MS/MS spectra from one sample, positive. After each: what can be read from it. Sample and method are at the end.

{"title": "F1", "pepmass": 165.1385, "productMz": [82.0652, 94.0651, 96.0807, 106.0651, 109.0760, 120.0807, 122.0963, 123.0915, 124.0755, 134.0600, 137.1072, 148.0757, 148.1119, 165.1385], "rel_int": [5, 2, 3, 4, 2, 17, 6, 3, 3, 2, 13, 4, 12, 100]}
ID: Likely formula C10H16N2 ([M+H]+, ion C10H17N2+). Confidence 0.80. RT 1.6 min.
Fragment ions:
82.0652 = C5H8N+ (loss of C5H9N)
94.0651 = C6H8N+ (loss of C4H9N)
96.0807 = C6H10N+ (loss of C4H7N)
106.0651 = C7H8N+ (loss of C3H9N)
109.0760 = C6H9N2+ (loss of C4H8)
120.0807 = C8H10N+ (loss of C2H7N)
122.0963 = C8H12N+ (loss of C2H5N)
123.0915 = C7H11N2+ (loss of C3H6)
137.1072 = C8H13N2+ (loss of C2H4)
148.1119 = C10H14N+ (loss of NH3)
165.1385 = C10H17N2+ precursor

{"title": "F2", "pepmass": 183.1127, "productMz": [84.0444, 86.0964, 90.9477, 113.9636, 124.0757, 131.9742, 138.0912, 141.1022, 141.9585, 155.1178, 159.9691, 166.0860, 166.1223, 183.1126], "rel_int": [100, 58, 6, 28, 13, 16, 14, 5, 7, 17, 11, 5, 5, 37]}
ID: Best ion formula, uncertain: C9H15N2O2+. Confidence 0.59. RT 1.6 min.
Fragment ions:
84.0444 = C4H6NO+ (loss of C5H9NO)
86.0964 = C5H12N+ (loss of C4H3NO2)
124.0757 = C7H10NO+ (loss of C2H5NO)
138.0912 = C8H12NO+ (loss of CH3NO)
141.1022 = C7H13N2O+ (loss of C2H2O)
155.1178 = C8H15N2O+ (loss of CO)
166.0860 = C9H12NO2+ (loss of NH3)
183.1126 = C9H15N2O2+ precursor

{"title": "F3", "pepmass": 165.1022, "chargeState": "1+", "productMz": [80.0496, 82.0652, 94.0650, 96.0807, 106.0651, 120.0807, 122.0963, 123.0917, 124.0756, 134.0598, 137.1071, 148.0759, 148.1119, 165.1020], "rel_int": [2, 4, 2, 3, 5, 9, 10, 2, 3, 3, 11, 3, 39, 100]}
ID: Composition C9H13N2O+; not identified further. RT 1.7 min.

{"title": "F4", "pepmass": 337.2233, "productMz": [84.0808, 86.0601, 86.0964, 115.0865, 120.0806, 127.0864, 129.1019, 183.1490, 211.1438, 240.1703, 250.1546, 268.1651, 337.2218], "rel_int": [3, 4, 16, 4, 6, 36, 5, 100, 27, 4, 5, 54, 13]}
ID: Candidate ion formulas, none certain: C17H29N4O3+ 0.71. If right, neutral C17H28N4O3, [M+H]+. Assuming C17H29N4O3+: peaks explained: 268.1651 C13H22N3O3+, 250.1546 C13H20N3O2+, 211.1438 C11H19N2O2+, 183.1490 C10H19N2O+, 129.1019 C6H13N2O+, 127.0864 C6H11N2O+, 120.0806 C8H10N+, 86.0964 C5H12N+. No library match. RT 1.8 min.

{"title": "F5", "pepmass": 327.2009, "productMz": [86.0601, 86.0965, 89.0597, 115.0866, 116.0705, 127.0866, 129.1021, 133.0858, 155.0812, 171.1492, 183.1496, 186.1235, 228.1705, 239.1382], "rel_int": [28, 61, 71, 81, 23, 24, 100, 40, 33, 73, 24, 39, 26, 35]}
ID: Candidate ion formulas, none certain: C15H27N4O4+ 0.67. If right, neutral C15H26N4O4, [M+H]+. Assuming C15H27N4O4+: fragment formulas: 239.1382 C12H19N2O3+, 228.1705 C11H22N3O2+, 186.1235 C8H16N3O2+, 183.1496 C10H19N2O+, 171.1492 C9H19N2O+, 155.0812 C7H11N2O2+, 129.1021 C6H13N2O+, 127.0866 C6H11N2O+, 116.0705 C5H10NO2+, 115.0866 C5H11N2O+, 86.0965 C5H12N+, 86.0601 C4H8NO+. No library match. RT 1.8 min.

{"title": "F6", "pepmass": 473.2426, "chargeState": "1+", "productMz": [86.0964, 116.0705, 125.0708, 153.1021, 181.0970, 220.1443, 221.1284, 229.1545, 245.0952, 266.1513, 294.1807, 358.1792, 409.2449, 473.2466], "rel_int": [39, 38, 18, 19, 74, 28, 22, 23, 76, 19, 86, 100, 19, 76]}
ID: Fragments with one fitting formula: 153.1021 C8H13N2O+, 125.0708 C6H9N2O+, 116.0705 C5H10NO2+, 86.0964 C5H12N+. Commonly read as 86.0964 (leucine or isoleucine immonium), though other structures fit. Candidate ion formulas, none certain: C21H37N4O6S+ 0.17. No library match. RT 1.8 min.

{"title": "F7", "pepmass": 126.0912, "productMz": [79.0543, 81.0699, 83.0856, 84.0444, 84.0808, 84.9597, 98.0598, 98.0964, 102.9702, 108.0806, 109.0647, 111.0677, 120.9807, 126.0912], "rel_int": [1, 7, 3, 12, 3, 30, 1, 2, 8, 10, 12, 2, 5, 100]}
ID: Likely formula C7H11NO ([M+H]+, ion C7H12NO+). Confidence 0.85. RT 1.8 min.
Fragment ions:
79.0543 = C6H7+ (loss of CH5NO)
81.0699 = C6H9+ (loss of CH3NO)
83.0856 = C6H11+ (loss of HNCO)
84.0444 = C4H6NO+ (loss of C3H6)
84.0808 = C5H10N+ (loss of C2H2O)
98.0964 = C6H12N+ (loss of CO)
108.0806 = C7H10N+ (loss of H2O)
109.0647 = C7H9O+ (loss of NH3)
126.0912 = C7H12NO+ precursor

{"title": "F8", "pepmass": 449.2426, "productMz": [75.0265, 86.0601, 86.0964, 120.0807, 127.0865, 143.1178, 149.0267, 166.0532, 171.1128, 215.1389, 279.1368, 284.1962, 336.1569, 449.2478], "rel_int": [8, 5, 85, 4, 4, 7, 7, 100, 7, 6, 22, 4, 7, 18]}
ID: Likely formula C19H36N4O6S ([M+H]+, ion C19H37N4O6S+). Likely class: Polypeptides. Confidence 0.82. RT 1.8 min.
Fragment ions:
75.0265 = C3H7S+
86.0601 = C4H8NO+
86.0964 = C5H12N+
120.0807 = C8H10N+
127.0865 = C6H11N2O+
143.1178 = C7H15N2O+
149.0267 = C5H9O3S+
166.0532 = C5H12NO3S+
171.1128 = C8H15N2O2+
215.1389 = C10H19N2O3+
279.1368 = C11H23N2O4S+
284.1962 = C14H26N3O3+
336.1569 = C13H26N3O5S+
Chance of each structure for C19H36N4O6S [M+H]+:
8% CC(C)CC(N)C(=O)NCC(=O)NC(CC(C)C)C(=O)NC(CCS(C)=O)C(=O)O (in silico)
3% CCC(C)C(N)C(=O)NCC(=O)NC(CC(C)C)C(=O)NC(CCS(C)=O)C(=O)O (in silico)
89% not listed

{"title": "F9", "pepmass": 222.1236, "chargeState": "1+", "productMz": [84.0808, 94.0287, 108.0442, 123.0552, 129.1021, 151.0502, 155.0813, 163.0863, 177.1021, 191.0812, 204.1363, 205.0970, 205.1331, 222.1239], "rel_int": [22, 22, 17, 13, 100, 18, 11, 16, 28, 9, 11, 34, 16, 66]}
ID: Likely formula C11H15N3O2 ([M+H]+, ion C11H16N3O2+). Confidence 0.77. RT 1.8 min.
Fragment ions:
84.0808 = C5H10N+
94.0287 = C5H4NO+
108.0442 = C6H6NO+
123.0552 = C6H7N2O+ (loss of C5H9NO)
129.1021 = C6H13N2O+ (loss of C5H3NO)
151.0502 = C7H7N2O2+ (loss of C4H9N)
155.0813 = C7H11N2O2+ (loss of C4H5N)
163.0863 = C9H11N2O+ (loss of C2H5NO)
177.1021 = C10H13N2O+ (loss of CH3NO)
191.0812 = C10H11N2O2+ (loss of CH5N)
205.0970 = C11H13N2O2+ (loss of NH3)
222.1239 = C11H16N3O2+ precursor

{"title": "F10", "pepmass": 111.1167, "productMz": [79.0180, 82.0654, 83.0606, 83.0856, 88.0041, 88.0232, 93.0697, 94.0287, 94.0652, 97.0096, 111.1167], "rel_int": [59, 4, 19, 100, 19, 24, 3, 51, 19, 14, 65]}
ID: Composition C8H15+; not identified further. This scan alone may not settle the call. RT 1.8 min.

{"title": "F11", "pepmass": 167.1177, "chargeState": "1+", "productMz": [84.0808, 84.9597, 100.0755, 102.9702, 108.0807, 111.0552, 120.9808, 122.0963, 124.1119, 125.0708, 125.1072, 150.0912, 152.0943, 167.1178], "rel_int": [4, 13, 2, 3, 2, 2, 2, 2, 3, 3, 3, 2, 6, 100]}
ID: Likely formula C9H14N2O ([M+H]+, ion C9H15N2O+). Confidence 0.88. RT 1.8 min.
Fragment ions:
84.0808 = C5H10N+ (loss of C4H5NO)
100.0755 = C5H10NO+ (loss of C4H5N)
108.0807 = C7H10N+ (loss of C2H5NO)
111.0552 = C5H7N2O+ (loss of C4H8)
122.0963 = C8H12N+ (loss of CH3NO)
124.1119 = C8H14N+ (loss of HNCO)
125.0708 = C6H9N2O+ (loss of C3H6)
125.1072 = C7H13N2+ (loss of C2H2O)
150.0912 = C9H12NO+ (loss of NH3)
152.0943 = C8H12N2O+•
167.1178 = C9H15N2O+ precursor

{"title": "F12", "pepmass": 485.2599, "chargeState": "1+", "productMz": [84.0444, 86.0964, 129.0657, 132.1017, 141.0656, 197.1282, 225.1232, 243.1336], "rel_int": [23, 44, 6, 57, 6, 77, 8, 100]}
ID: Best ion formula, uncertain: C22H37N4O8+. Confidence 0.90. RT 1.9 min.
Fragment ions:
84.0444 = C4H6NO+
86.0964 = C5H12N+
129.0657 = C5H9N2O2+
132.1017 = C6H14NO2+
141.0656 = C6H9N2O2+
197.1282 = C10H17N2O2+
225.1232 = C11H17N2O3+
243.1336 = C11H19N2O4+

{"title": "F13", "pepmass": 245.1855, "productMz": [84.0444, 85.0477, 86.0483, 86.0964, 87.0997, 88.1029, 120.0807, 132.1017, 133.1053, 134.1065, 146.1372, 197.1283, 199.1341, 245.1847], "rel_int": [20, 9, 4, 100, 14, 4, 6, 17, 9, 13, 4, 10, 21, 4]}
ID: Likely Leucylleucine, CC(C)CC(N)C(=O)NC(CC(C)C)C(=O)O or a close isomer (C12H24N2O3, [M+H]+). Likely class: Carboxylic acids and derivatives. Confidence 0.81. RT 1.9 min.
Fragment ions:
84.0444 = C4H6NO+
86.0964 = C5H12N+
120.0807 = C8H10N+
132.1017 = C6H14NO2+
197.1283 = C10H17N2O2+ (loss of C2H8O)
245.1847 = C12H25N2O3+ precursor
Chance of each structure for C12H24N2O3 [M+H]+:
23% Leucylleucine, CC(C)CC(N)C(=O)NC(CC(C)C)C(=O)O
11% H-Leu-Ile-OH, CCC(C)C(NC(=O)C(N)CC(C)C)C(=O)O
6% H-Ile-Leu-OH, CCC(C)C(N)C(=O)NC(CC(C)C)C(=O)O
3% Isoleucylisoleucine, CCC(C)C(N)C(=O)NC(C(=O)O)C(C)CC
57% not listed

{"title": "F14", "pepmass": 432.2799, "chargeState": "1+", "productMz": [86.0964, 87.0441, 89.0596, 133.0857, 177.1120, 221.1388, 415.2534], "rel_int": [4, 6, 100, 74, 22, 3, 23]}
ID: Likely Nonaethylene glycol, OCCOCCOCCOCCOCCOCCOCCOCCOCCO (C18H38O10, [M+NH4]+). Confidence 0.88. RT 2.0 min.
Fragment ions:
87.0441 = C4H7O2+
89.0596 = C4H9O2+ from *CCOCCO
133.0857 = C6H13O3+ from *CCOCCOCCO
177.1120 = C8H17O4+ from *CCOCCOCCOCCO
415.2534 = C18H39O10+ (loss of NH3)
Chance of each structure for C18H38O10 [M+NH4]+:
88% Nonaethylene glycol, OCCOCCOCCOCCOCCOCCOCCOCCOCCO
12% not listed

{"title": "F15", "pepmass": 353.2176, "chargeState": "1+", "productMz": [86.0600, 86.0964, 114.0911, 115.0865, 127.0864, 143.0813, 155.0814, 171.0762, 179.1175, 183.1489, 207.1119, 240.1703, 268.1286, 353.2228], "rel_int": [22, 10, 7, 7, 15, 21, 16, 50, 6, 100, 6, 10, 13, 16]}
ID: Likely formula C17H28N4O4 ([M+H]+, ion C17H29N4O4+). Confidence 0.81. RT 2.0 min.
Fragment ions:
86.0600 = C4H8NO+
86.0964 = C5H12N+
114.0911 = C6H12NO+
115.0865 = C5H11N2O+
127.0864 = C6H11N2O+
143.0813 = C6H11N2O2+
155.0814 = C7H11N2O2+
171.0762 = C7H11N2O3+
179.1175 = C10H15N2O+
183.1489 = C10H19N2O+
207.1119 = C11H15N2O2+
240.1703 = C12H22N3O2+
268.1286 = C12H18N3O4+ (loss of C5H11N)

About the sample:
Organism or sample type: Homo sapiens
Acquired on: Q Exactive
Study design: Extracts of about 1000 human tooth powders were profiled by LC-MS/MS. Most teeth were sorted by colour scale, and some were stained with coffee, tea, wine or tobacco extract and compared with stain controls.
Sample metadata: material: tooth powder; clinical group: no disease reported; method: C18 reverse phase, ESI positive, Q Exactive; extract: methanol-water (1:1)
Dataset: phase2 1000 teeth
Tags: Teeth, Stains
Repository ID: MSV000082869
